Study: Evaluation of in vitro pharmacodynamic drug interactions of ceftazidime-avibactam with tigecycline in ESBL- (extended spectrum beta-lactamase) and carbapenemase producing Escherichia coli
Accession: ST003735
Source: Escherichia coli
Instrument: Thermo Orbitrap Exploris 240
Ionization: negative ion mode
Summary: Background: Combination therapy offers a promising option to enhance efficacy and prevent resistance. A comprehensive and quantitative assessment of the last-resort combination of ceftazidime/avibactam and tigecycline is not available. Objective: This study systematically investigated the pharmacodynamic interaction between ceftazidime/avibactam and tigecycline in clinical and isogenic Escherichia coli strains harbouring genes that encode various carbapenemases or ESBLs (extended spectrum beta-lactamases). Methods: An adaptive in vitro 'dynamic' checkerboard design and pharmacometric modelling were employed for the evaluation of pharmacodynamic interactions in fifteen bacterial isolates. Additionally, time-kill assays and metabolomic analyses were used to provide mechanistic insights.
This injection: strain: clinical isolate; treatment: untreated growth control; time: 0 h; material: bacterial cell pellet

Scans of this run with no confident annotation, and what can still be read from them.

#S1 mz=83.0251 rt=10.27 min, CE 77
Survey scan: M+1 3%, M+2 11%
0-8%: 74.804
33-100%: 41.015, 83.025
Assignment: C3H3N2O-; most likely C3H4N2O as [M-H]-. No structure assigned. A better scan would help confirm this. Confidence 0.92.
Chance of each structure for C3H4N2O [M-H]-: N-cyanoacetamide, CC(=O)NC#N, p=0.38; none of these, p=0.62

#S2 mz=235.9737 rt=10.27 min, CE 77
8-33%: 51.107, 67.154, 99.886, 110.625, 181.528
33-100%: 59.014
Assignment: Reads as inorganic or metal-containing ion. A better scan would help confirm this. Confidence 0.78.

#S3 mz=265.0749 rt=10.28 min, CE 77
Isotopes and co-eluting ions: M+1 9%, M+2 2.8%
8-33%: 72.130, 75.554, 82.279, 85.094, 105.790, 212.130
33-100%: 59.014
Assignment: Tentative composition C10H17O6S-. A better scan would help confirm this. Some main peaks are unassigned, so the spectrum may be mixed.

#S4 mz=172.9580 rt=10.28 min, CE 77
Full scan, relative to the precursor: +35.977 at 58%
0-8%: 45.164, 48.916, 55.246, 55.267, 58.581, 111.349
8-33%: 52.505, 76.970 [CHO2S-]
33-100%: 154.948 [C2H3O4S2-]
Assignment: The ion is C2H5O5S2-. A better scan would help confirm this. Confidence 0.92.

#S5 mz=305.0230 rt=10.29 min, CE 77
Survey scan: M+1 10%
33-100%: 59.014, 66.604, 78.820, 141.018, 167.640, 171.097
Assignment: Probably not a sample metabolite as such: salt cluster ion, C8H12O8Na3-. A better scan would help confirm this. Confidence 0.95.

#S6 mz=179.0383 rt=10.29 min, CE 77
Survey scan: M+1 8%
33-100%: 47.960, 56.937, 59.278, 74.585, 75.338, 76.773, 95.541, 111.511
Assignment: Tentative composition C6H11O4S-. A better scan would help confirm this. Some main peaks are unassigned, so the spectrum may be mixed.

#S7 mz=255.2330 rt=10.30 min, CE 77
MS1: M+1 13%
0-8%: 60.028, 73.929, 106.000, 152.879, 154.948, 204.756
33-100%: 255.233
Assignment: Tentative composition C16H31O2-.

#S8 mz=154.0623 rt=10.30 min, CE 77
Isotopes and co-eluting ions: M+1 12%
8-33%: 64.751
33-100%: 44.451, 47.446, 48.000 [C4-•], 66.724, 93.046 [C5H5N2-], 154.063 [precursor]
Assignment: C6H8N3O2-; most likely C6H9N3O2 as [M-H]-. No structure assigned. Confidence 0.78.
Chance of each structure for C6H9N3O2 [M-H]-: histidine, NC(Cc1c[nH]cn1)C(=O)O, p=0.16; none of these, p=0.84

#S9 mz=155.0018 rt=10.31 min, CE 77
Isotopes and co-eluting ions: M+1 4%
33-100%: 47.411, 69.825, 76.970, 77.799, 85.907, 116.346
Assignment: Tentative composition C3H7O5S-. A better scan would help confirm this. Some main peaks are unassigned, so the spectrum may be mixed.

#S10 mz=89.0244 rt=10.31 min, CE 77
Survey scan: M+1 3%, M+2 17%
8-33%: 46.082, 71.899
33-100%: 43.019 [C2H3O-], 89.024 [precursor]
Assignment: The ion is C3H5O3-. A better scan would help confirm this. Confidence 0.98.

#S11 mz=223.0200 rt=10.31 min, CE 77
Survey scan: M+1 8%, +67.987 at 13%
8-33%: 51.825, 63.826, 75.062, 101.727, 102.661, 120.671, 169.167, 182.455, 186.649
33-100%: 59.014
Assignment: Probably not a sample metabolite as such: salt cluster ion, C6H9O6Na2-. A better scan would help confirm this. Confidence 0.95.

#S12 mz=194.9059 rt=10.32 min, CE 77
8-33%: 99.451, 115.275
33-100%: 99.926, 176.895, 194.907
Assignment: Reads as inorganic or metal-containing ion. Confidence 0.80.

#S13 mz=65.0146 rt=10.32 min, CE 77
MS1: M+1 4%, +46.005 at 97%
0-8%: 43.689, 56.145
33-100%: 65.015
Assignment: Tentative composition C3HN2-. A better scan would help confirm this.

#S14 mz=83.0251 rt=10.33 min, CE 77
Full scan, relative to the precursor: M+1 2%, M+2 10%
0-8%: 47.263, 68.002 [C2N2O-•], 70.138
33-100%: 41.015, 83.025 [precursor]
Assignment: C3H3N2O-; most likely C3H4N2O as [M-H]-. No structure assigned. Confidence 0.99.
Chance of each structure for C3H4N2O [M-H]-: N-cyanoacetamide, CC(=O)NC#N, p=0.39; none of these, p=0.61

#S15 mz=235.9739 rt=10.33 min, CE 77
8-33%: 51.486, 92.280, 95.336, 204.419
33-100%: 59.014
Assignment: Reads as inorganic or metal-containing ion. A better scan would help confirm this. Confidence 0.78.
